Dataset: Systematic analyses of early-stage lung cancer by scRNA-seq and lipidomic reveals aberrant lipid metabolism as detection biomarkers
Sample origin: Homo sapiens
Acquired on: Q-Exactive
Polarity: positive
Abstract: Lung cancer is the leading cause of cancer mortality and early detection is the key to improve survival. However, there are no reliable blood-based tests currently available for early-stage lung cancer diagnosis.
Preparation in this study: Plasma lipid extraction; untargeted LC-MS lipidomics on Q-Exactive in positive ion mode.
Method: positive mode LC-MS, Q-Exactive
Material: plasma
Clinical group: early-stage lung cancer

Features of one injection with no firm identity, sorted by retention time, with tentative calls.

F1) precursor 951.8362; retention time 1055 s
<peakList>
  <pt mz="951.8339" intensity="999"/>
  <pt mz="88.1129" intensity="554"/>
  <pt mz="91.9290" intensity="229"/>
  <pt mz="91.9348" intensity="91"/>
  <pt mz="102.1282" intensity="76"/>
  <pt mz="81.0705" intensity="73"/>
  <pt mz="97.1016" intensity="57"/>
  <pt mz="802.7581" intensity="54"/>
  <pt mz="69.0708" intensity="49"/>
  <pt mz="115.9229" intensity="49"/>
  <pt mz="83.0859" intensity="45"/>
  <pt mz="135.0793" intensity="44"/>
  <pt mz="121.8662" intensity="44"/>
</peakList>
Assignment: Ion formula C60H112NaO6+; adduct and structure open. This ion alone may not settle the call.

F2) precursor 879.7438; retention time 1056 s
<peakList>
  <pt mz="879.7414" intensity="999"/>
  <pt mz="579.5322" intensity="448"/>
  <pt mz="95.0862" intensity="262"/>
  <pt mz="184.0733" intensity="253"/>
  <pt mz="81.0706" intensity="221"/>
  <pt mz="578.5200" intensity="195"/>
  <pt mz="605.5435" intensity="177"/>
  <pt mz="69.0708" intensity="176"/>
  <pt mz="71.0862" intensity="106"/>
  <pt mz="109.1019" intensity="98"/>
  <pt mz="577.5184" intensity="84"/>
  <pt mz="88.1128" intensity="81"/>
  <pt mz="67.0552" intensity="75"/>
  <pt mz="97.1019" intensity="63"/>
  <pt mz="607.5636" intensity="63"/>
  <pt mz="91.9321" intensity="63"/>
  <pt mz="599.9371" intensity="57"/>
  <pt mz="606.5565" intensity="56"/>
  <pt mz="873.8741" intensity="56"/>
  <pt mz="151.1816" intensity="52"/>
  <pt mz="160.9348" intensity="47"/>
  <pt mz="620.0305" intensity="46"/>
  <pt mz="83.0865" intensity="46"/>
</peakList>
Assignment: Fragments with one fitting formula: 109.1019 C8H13+, 97.1019 C7H13+, 95.0862 C7H11+, 88.1128 C5H14N+, 83.0865 C6H11+, 81.0706 C6H9+, 71.0862 C5H11+, 69.0708 C5H9+, 67.0552 C5H7+.

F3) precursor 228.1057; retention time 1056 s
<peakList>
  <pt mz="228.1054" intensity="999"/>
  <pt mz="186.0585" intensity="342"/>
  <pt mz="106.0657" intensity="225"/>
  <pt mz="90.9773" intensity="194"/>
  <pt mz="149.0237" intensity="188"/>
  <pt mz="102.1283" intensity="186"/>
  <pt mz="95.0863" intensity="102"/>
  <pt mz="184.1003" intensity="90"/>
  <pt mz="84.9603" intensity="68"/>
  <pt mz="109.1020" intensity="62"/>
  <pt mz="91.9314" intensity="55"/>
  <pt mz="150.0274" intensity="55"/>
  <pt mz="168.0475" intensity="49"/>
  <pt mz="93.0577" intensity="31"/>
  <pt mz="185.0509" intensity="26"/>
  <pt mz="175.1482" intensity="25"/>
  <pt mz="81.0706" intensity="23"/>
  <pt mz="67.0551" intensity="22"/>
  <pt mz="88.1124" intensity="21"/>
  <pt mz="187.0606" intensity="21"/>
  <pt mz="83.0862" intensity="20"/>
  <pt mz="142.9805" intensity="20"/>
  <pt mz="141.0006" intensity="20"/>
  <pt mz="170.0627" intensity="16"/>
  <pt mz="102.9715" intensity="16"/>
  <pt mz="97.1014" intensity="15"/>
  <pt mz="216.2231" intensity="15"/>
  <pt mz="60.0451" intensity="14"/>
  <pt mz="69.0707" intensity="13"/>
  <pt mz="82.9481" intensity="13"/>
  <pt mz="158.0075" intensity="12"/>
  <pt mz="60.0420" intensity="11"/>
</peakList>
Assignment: Tentative composition C11H18NO2S+. The call may need more than this one scan.

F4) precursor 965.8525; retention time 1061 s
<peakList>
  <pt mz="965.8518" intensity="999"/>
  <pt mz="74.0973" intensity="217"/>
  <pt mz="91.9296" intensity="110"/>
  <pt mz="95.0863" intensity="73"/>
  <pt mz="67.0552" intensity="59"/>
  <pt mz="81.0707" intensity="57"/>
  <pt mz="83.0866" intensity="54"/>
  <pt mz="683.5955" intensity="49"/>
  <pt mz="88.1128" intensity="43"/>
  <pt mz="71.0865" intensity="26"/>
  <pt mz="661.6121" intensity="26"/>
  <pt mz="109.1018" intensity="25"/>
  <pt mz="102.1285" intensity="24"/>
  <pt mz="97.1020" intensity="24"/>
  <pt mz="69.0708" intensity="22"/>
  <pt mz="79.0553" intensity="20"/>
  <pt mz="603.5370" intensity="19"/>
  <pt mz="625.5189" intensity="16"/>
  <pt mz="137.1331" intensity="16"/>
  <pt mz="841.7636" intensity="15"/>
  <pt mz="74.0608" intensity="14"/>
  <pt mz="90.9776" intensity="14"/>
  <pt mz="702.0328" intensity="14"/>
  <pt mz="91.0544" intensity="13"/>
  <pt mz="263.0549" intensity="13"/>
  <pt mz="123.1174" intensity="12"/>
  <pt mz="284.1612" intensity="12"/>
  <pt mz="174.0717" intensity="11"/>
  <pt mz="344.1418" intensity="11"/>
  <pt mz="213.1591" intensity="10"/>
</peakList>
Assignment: Ion formula C61H114NaO6+; adduct and structure open. This ion alone may not settle the call. (p = 0.95).
Assigned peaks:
- 67.0552 = C5H7+
- 69.0708 = C5H9+
- 71.0865 = C5H11+
- 79.0553 = C6H7+
- 81.0707 = C6H9+
- 83.0866 = C6H11+
- 91.0544 = C7H7+
- 95.0863 = C7H11+
- 97.1020 = C7H13+
- 109.1018 = C8H13+
- 123.1174 = C9H15+
- 137.1331 = C10H17+
- 625.5189 = C39H70NaO4+
- 683.5955 = C43H80NaO4+
- 965.8518 = C61H114NaO6+ (precursor)

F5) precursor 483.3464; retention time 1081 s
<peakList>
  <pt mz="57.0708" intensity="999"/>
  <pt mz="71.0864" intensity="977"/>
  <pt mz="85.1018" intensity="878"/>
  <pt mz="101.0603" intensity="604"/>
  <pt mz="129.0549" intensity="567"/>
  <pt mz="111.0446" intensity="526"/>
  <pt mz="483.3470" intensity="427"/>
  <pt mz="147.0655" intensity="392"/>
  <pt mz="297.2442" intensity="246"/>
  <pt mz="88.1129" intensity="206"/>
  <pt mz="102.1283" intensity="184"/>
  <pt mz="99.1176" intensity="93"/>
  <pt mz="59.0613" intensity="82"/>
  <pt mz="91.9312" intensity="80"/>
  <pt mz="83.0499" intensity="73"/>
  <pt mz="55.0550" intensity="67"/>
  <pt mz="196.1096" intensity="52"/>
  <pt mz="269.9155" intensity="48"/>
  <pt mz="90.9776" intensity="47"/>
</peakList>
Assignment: Likely formula C29H48O4 ([M+Na]+, ion C29H48NaO4+). This ion alone may not settle the call. (p = 0.74).
Assigned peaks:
- 55.0550 = C4H7+
- 57.0708 = C4H9+
- 71.0864 = C5H11+
- 83.0499 = C5H7O+
- 85.1018 = C6H13+
- 99.1176 = C7H15+
- 101.0603 = C5H9O2+
- 111.0446 = C6H7O2+
- 129.0549 = C6H9O3+
- 147.0655 = C6H11O4+
- 297.2442 = C18H33O3+
- 483.3470 = C29H48NaO4+ (precursor)

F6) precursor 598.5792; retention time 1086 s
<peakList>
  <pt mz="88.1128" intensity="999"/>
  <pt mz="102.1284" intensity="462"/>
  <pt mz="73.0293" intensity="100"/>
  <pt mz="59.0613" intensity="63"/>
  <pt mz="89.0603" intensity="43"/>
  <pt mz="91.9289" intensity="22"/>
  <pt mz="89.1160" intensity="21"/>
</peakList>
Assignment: Tentative composition C37H76NO4+. (p = 0.62).
Assigned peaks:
- 73.0293 = C3H5O2+

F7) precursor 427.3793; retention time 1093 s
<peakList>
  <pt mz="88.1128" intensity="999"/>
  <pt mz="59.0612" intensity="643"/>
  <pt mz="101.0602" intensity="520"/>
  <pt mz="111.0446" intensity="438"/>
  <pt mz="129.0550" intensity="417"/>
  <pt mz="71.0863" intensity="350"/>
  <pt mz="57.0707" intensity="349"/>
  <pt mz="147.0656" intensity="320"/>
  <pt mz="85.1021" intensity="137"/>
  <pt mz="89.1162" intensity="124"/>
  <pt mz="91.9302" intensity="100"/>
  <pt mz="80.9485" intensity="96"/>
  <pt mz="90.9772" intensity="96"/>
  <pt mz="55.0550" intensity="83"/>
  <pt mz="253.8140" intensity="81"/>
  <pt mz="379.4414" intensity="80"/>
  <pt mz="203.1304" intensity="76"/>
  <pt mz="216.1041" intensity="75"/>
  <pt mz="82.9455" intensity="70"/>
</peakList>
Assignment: Tentative composition C26H51O4+. This scan alone may not settle the call. (p = 0.83).
Assigned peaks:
- 55.0550 = C4H7+
- 57.0707 = C4H9+
- 71.0863 = C5H11+
- 85.1021 = C6H13+
- 101.0602 = C5H9O2+
- 111.0446 = C6H7O2+
- 129.0550 = C6H9O3+
- 147.0656 = C6H11O4+
- 203.1304 = C10H19O4+
Ranked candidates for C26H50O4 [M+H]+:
- 0.09 bis(8-methylnonyl) hexanedioate, CC(C)CCCCCCCOC(=O)CCCCC(=O)OCCCCCCCC(C)C
- 0.04 didecyl hexanedioate, CCCCCCCCCCOC(=O)CCCCC(=O)OCCCCCCCCCC
- 0.03 bis(2-propylheptyl) hexanedioate, CCCCCC(CCC)COC(=O)CCCCC(=O)OCC(CCC)CCCCC
- 0.84 something else

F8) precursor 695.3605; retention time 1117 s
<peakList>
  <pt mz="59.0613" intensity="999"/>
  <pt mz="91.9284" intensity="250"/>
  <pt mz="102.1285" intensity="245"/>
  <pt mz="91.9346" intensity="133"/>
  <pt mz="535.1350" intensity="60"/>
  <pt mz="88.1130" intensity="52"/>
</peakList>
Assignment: Fragments with one fitting formula: 102.1285 C6H16N+, 88.1130 C5H14N+, 59.0613 C2H7N2+.

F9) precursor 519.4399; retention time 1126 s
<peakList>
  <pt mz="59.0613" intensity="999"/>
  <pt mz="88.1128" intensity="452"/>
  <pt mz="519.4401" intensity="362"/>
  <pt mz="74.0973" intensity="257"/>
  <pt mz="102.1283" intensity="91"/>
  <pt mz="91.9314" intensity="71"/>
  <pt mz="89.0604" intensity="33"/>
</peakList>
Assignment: Ion formula C31H60NaO4+; adduct and structure open. This ion alone may not settle the call. Some main peaks are unassigned, so the spectrum may be mixed.
